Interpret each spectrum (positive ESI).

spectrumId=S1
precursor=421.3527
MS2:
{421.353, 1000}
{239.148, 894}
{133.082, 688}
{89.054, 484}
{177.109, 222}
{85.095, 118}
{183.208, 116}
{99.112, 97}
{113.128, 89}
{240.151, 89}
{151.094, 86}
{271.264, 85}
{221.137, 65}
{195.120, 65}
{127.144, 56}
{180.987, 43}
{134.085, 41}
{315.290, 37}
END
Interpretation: Composition C23H49O6+; not identified further. A better scan would help confirm this. Retention 5.0 min.

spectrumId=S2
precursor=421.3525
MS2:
{421.353, 1000} = C23H49O6+ precursor
{239.148, 958} = C10H23O6+ (loss of C13H26)
{133.082, 677}
{89.054, 467}
{177.110, 237}
{183.209, 137} = C13H27+
{85.094, 119}
{240.152, 94}
{99.112, 78}
{127.144, 76}
{113.128, 75}
{151.093, 75}
{195.121, 73} = C8H19O5+
{271.263, 70} = C17H35O2+ (loss of C6H14O4)
{315.290, 53} = C19H39O3+ (loss of C4H10O3)
{221.136, 48}
{227.236, 45} = C15H31O+ (loss of C8H18O5)
{134.085, 40}
END
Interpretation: Ion C23H49O6+, likely [M+H]+ of C23H48O6; structure open. A better scan would help confirm this. Retention 5.0 min.
Structure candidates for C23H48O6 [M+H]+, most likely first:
- 2-[2-[2-[2-(2-tridecoxyethoxy)ethoxy]ethoxy]ethoxy]ethanol, CCCCCCCCCCCCCOCCOCCOCCOCCOCCO (32%)
- CCCCCCCC(CCCCC)OCCOCCOCCOCCOCCO (4%)
- CCCCCCCCC(CCCC)OCCOCCOCCOCCOCCO (4%)
- not listed (60%)

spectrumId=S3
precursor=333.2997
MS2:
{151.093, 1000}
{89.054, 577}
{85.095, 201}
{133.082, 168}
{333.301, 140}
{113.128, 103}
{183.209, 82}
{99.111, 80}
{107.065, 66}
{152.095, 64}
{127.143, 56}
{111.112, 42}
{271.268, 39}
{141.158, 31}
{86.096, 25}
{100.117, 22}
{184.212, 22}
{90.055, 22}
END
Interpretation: Tentative composition C19H41O4+. A better scan would help confirm this. Much of the strong signal is not assigned to this ion. Retention 5.0 min.

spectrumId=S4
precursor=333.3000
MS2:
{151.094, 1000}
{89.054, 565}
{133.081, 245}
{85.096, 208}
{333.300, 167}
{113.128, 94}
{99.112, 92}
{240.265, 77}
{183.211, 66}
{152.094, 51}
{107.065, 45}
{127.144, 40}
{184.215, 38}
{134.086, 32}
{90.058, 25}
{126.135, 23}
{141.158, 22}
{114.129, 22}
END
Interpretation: Tentative composition C19H41O4+. A better scan would help confirm this. Much of the strong signal is not assigned to this ion. Retention 5.0 min.

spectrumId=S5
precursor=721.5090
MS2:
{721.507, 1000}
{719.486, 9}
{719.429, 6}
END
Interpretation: Tentative composition C36H74NaO12+. This ion alone may not settle the call. Retention 5.1 min.

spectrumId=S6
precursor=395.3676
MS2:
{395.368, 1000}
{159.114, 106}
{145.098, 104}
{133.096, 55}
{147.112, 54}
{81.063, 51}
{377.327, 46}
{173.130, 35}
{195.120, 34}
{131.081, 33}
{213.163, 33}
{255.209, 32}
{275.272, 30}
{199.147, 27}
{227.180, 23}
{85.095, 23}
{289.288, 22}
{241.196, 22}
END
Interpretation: Tentative composition C29H47+. A better scan would help confirm this. Retention 5.1 min.

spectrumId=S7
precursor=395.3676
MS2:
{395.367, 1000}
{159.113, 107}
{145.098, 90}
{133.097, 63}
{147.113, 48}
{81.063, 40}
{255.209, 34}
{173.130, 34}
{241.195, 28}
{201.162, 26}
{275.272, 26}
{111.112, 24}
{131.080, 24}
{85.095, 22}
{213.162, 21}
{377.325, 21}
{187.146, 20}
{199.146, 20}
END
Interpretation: Tentative composition C29H47+. Retention 5.2 min.

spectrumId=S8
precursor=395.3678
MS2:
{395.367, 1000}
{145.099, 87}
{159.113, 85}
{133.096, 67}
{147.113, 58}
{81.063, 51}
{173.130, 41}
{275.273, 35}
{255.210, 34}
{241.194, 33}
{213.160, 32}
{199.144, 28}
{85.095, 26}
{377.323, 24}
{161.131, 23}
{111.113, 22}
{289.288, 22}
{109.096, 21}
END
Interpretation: Tentative composition C29H47+. Retention 5.2 min.

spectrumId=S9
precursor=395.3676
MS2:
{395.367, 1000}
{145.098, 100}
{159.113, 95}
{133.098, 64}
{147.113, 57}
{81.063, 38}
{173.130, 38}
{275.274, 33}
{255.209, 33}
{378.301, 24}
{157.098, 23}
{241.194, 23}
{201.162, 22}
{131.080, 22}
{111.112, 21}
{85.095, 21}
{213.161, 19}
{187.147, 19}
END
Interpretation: Tentative composition C29H47+. A better scan would help confirm this. Retention 5.2 min.

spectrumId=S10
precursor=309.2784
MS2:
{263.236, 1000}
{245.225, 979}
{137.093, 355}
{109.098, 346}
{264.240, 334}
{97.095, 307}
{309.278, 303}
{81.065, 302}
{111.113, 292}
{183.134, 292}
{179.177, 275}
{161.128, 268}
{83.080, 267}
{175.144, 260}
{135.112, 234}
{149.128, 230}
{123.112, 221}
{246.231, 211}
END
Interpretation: Composition C20H37O2+; not identified further. A better scan would help confirm this. Much of the strong signal is not assigned to this ion. Retention 5.2 min.

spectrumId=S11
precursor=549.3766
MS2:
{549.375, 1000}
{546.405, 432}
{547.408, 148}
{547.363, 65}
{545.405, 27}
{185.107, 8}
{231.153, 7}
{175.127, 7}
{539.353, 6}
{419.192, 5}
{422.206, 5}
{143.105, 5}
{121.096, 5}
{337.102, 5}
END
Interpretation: Tentative composition C32H53O7+. A better scan would help confirm this. Retention 5.2 min.

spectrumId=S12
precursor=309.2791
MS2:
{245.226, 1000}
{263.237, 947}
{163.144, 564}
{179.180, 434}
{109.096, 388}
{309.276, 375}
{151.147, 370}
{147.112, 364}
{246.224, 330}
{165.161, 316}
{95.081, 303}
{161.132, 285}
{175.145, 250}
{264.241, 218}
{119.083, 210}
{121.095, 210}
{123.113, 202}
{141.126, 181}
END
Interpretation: Composition C20H37O2+; not identified further. A better scan would help confirm this. Much of the strong signal is not assigned to this ion. Retention 5.3 min.

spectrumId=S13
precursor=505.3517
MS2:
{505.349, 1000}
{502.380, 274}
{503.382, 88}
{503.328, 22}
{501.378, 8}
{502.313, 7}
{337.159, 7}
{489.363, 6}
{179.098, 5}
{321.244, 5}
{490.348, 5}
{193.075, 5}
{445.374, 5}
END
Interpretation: Tentative composition C28H50NaO6+. This ion alone may not settle the call. Retention 5.3 min.

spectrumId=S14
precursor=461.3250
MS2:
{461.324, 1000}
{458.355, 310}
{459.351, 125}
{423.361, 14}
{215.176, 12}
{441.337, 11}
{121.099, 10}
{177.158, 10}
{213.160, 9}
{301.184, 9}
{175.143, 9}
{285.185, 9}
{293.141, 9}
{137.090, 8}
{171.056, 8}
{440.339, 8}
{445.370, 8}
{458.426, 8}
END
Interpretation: Tentative composition C28H45O5+. A better scan would help confirm this. Retention 5.3 min.

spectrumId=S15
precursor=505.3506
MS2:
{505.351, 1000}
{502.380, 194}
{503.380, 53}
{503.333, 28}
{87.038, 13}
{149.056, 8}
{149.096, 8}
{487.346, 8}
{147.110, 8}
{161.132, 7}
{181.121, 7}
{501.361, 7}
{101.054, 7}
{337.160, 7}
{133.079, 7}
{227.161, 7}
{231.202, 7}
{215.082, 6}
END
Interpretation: Tentative composition C28H50NaO6+. This ion alone may not settle the call. Retention 5.3 min.

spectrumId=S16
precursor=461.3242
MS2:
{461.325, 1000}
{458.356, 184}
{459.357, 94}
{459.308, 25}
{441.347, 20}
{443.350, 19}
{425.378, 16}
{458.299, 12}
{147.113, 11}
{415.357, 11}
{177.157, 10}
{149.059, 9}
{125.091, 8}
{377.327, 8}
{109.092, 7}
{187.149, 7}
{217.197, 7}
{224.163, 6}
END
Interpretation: Tentative composition C28H45O5+. A better scan would help confirm this. Retention 5.3 min.

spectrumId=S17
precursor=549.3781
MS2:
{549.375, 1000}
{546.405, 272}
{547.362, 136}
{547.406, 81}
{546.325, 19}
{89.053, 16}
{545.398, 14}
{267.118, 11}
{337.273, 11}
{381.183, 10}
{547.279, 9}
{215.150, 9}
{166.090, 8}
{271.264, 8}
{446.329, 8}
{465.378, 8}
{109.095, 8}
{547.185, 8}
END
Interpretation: Tentative composition C32H53O7+. A better scan would help confirm this. Retention 5.3 min.

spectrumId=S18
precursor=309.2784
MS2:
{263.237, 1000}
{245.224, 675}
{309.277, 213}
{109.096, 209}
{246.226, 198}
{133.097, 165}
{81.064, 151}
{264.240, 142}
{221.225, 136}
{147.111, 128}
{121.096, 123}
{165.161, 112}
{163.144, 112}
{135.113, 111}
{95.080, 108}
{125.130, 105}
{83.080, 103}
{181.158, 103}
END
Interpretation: Composition C20H37O2+; not identified further. A better scan would help confirm this. Retention 5.3 min.

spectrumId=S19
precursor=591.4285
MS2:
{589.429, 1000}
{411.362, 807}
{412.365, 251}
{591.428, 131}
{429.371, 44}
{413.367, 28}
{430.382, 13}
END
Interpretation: Tentative composition C35H59O7+. Much of the strong signal is not assigned to this ion. Retention 5.3 min.

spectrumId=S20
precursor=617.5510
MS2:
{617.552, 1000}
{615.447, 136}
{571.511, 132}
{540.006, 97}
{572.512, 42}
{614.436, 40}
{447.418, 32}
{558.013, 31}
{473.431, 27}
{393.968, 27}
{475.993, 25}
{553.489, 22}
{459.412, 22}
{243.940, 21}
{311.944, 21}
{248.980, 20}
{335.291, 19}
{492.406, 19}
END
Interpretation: Composition C40H73O4+; not identified further. A better scan would help confirm this. Retention 5.3 min.

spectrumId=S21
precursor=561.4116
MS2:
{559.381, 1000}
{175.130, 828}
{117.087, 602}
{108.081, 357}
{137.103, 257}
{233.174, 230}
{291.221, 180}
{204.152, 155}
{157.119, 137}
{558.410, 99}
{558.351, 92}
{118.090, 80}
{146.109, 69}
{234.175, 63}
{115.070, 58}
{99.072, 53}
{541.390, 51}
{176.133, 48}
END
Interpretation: Tentative composition C34H57O6+. A better scan would help confirm this. Much of the strong signal is not assigned to this ion. Retention 5.3 min.

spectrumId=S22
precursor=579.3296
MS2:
{262.994, 1000}
{579.330, 575} = C28H52O10P+ precursor
{449.193, 545} = C20H34O9P+ (loss of C8H18O)
{180.987, 395}
{505.257, 336} = C24H42O9P+ (loss of C4H10O)
{319.058, 321}
{375.121, 203}
{234.998, 181} = C7H8O7P+
{523.266, 174} = C24H44O10P+ (loss of C4H8)
{393.131, 169} = C16H26O9P+ (loss of C12H26O)
{244.983, 162} = C8H6O7P+
{237.050, 154} = C8H14O6P+
{293.114, 142}
{450.196, 139}
{263.998, 97}
{216.987, 89} = C7H6O6P+
{219.004, 81} = C7H8O6P+
{506.259, 67}
END
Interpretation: Tentative composition C28H52O10P+. Retention 5.3 min.

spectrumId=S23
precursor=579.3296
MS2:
{262.994, 1000}
{579.329, 543} = C28H52O10P+ precursor
{449.194, 533} = C20H34O9P+ (loss of C8H18O)
{180.988, 421} = C4H6O6P+
{505.257, 344} = C24H42O9P+ (loss of C4H10O)
{319.058, 318}
{234.999, 223} = C7H8O7P+
{375.119, 211}
{523.268, 181} = C24H44O10P+ (loss of C4H8)
{393.132, 179} = C16H26O9P+ (loss of C12H26O)
{293.115, 158}
{244.984, 144} = C8H6O7P+
{237.051, 144} = C8H14O6P+
{450.195, 115}
{263.997, 104}
{198.999, 88} = C4H8O7P+
{506.259, 78}
{349.180, 64} = C16H30O6P+
END
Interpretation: Tentative composition C28H52O10P+. Retention 5.3 min.

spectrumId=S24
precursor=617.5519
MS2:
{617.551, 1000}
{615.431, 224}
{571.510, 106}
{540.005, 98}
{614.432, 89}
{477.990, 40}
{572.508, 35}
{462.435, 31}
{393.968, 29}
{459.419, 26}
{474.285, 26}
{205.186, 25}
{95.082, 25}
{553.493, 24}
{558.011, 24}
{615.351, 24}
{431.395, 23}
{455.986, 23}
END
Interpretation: Tentative composition C40H73O4+. Retention 5.3 min.

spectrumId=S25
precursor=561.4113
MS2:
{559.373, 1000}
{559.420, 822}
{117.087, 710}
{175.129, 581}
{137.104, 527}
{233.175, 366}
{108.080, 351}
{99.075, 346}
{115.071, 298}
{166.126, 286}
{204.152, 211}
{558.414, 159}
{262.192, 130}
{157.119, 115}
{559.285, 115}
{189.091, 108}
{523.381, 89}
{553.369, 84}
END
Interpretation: Tentative composition C34H57O6+. A better scan would help confirm this. Much of the strong signal is not assigned to this ion. Retention 5.3 min.

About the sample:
Organism: Homo sapiens
MS platform: maXis
Material: skin
Clinical group: healthy
Dataset: DrugMetabolism
Repository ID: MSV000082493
